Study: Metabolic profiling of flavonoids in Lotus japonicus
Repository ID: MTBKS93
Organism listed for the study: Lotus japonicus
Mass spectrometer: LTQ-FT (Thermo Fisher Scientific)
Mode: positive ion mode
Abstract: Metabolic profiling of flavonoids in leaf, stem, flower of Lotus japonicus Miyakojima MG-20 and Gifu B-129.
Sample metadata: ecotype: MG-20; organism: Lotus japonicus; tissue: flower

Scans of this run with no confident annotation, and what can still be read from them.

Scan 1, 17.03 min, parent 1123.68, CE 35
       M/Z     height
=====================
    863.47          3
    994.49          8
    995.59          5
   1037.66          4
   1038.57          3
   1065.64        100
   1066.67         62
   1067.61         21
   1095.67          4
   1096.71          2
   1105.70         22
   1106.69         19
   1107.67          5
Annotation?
Ion formula probably C60H92N8NaO11+. The call may need more than this one scan.

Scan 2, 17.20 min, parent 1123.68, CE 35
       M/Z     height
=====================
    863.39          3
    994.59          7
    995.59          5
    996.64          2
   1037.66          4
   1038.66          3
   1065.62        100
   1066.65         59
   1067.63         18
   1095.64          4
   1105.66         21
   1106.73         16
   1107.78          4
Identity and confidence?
Ion formula probably C60H92N8NaO11+. The call may need more than this one scan.
Possible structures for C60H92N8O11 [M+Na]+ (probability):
- Aureobasidin A, CCC(C)C1NC(=O)C2CCCN2C(=O)C(Cc2ccccc2)N(C)C(=O)C(Cc2ccccc2)NC(=O)C(C(C)C)N(C)C(=O)C(C(C)CC)OC(=O)C(C(C)(C)O)N(C)C(=O)C(CC(C)C)NC(=O)C(C(C)C)N(C)C1=O 46%
- not listed 54%

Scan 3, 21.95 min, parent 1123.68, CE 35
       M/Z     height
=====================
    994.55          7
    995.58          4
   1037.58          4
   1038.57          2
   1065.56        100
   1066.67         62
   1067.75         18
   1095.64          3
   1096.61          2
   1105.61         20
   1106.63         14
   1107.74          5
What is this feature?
Ion formula probably C60H92N8NaO11+. The call may need more than this one scan.

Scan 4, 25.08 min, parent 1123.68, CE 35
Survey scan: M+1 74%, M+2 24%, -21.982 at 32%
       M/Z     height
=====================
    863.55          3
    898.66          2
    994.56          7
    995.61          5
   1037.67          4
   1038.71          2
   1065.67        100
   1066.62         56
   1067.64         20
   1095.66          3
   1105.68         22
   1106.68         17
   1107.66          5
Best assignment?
Ion formula probably C60H92N8NaO11+. The call may need more than this one scan.
Possible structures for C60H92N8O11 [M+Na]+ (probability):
- Aureobasidin A, CCC(C)C1NC(=O)C2CCCN2C(=O)C(Cc2ccccc2)N(C)C(=O)C(Cc2ccccc2)NC(=O)C(C(C)C)N(C)C(=O)C(C(C)CC)OC(=O)C(C(C)(C)O)N(C)C(=O)C(CC(C)C)NC(=O)C(C(C)C)N(C)C1=O 46%
- not listed 54%

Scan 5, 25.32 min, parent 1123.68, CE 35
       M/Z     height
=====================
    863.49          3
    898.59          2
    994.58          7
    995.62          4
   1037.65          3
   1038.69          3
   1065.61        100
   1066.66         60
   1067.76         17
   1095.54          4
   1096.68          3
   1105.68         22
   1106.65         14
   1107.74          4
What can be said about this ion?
Ion formula probably C60H92N8NaO11+. The call may need more than this one scan.
Possible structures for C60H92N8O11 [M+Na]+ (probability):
- Aureobasidin A, CCC(C)C1NC(=O)C2CCCN2C(=O)C(Cc2ccccc2)N(C)C(=O)C(Cc2ccccc2)NC(=O)C(C(C)C)N(C)C(=O)C(C(C)CC)OC(=O)C(C(C)(C)O)N(C)C(=O)C(CC(C)C)NC(=O)C(C(C)C)N(C)C1=O 46%
- not listed 54%

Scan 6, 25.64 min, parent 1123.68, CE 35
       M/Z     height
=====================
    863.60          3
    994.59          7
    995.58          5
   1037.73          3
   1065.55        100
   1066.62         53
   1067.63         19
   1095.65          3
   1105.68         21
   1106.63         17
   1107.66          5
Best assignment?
Ion formula probably C60H92N8NaO11+. The call may need more than this one scan.

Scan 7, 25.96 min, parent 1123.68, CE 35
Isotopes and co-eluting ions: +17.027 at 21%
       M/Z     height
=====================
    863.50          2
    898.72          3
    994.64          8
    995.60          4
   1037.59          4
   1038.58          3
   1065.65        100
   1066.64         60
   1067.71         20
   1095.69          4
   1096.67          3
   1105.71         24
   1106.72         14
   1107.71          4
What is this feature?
Ion formula probably C60H92N8NaO11+. The call may need more than this one scan.

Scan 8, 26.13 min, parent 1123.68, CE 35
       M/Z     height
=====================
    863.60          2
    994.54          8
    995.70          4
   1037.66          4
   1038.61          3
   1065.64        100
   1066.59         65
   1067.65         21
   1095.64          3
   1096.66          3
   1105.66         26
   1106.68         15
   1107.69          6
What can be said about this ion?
Ion formula probably C60H92N8NaO11+. The call may need more than this one scan.

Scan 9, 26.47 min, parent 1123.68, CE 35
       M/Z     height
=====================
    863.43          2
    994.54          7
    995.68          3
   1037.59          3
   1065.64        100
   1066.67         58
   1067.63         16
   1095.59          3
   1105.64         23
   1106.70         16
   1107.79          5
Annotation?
Ion formula probably C60H92N8NaO11+. The call may need more than this one scan.

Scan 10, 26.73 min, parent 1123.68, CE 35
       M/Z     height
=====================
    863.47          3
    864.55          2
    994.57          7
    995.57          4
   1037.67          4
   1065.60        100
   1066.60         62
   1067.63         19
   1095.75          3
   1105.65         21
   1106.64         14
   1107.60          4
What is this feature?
Ion formula probably C60H92N8NaO11+. The call may need more than this one scan.

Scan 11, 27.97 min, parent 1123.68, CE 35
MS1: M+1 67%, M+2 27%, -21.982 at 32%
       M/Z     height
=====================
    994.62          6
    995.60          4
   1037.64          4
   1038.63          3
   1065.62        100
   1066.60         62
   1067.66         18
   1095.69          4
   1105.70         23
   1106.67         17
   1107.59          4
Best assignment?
Ion formula probably C60H92N8NaO11+. The call may need more than this one scan.
Possible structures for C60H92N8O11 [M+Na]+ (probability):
- Aureobasidin A, CCC(C)C1NC(=O)C2CCCN2C(=O)C(Cc2ccccc2)N(C)C(=O)C(Cc2ccccc2)NC(=O)C(C(C)C)N(C)C(=O)C(C(C)CC)OC(=O)C(C(C)(C)O)N(C)C(=O)C(CC(C)C)NC(=O)C(C(C)C)N(C)C1=O 46%
- not listed 54%

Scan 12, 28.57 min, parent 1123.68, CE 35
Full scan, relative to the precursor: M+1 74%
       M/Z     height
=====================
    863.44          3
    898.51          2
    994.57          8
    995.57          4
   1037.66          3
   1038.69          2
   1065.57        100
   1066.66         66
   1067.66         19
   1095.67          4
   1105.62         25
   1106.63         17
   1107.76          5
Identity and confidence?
Ion formula probably C60H92N8NaO11+. The call may need more than this one scan.

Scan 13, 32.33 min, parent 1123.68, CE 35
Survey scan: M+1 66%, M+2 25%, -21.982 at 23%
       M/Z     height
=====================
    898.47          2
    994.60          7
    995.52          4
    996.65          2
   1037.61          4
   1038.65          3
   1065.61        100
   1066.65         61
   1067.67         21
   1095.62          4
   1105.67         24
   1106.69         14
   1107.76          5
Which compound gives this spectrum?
Ion formula probably C60H92N8NaO11+. The call may need more than this one scan.
Possible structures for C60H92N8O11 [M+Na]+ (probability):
- Aureobasidin A, CCC(C)C1NC(=O)C2CCCN2C(=O)C(Cc2ccccc2)N(C)C(=O)C(Cc2ccccc2)NC(=O)C(C(C)C)N(C)C(=O)C(C(C)CC)OC(=O)C(C(C)(C)O)N(C)C(=O)C(CC(C)C)NC(=O)C(C(C)C)N(C)C1=O 40%
- not listed 60%

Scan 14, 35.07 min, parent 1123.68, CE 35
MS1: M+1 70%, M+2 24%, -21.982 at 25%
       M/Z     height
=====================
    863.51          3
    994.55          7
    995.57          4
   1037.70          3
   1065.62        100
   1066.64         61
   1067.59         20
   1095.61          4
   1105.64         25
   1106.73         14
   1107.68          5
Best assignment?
Ion formula probably C60H92N8NaO11+. The call may need more than this one scan.

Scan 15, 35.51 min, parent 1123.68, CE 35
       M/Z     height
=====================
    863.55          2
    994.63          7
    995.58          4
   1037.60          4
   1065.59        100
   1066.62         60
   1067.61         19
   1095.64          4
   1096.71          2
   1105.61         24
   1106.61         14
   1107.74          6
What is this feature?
Ion formula probably C60H92N8NaO11+. The call may need more than this one scan.

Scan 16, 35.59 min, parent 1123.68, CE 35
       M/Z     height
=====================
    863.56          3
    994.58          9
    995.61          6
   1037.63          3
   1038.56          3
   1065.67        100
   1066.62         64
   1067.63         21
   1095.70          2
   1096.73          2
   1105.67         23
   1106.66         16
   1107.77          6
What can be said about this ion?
Ion formula probably C60H92N8NaO11+. The call may need more than this one scan.
Possible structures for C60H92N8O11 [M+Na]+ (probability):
- Aureobasidin A, CCC(C)C1NC(=O)C2CCCN2C(=O)C(Cc2ccccc2)N(C)C(=O)C(Cc2ccccc2)NC(=O)C(C(C)C)N(C)C(=O)C(C(C)CC)OC(=O)C(C(C)(C)O)N(C)C(=O)C(CC(C)C)NC(=O)C(C(C)C)N(C)C1=O 46%
- not listed 54%
